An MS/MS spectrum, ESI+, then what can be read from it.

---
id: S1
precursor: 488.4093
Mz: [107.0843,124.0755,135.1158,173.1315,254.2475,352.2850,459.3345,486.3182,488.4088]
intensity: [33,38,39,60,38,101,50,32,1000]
assignment: [null,"C7H10NO+",null,"C13H17+","C16H32NO+","C21H38NO3+",null,null,"C31H54NO3+ (precursor)"]
Annotation: Tentative composition C31H54NO3+. Elutes at 14.6 min.

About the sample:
Organism: Dysidea (sponge)
Preparation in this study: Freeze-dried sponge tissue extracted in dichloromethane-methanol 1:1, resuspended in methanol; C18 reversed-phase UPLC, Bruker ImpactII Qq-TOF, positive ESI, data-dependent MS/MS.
This injection: material: frozen sponge tissue; setting: Solomon Islands; method: C18 reversed phase, positive ESI, Bruker ImpactII Qq-TOF; extract: dichloromethane-methanol (1:1)
Study: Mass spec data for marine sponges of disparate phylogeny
Tags: Marine sponge, Natural products
MassIVE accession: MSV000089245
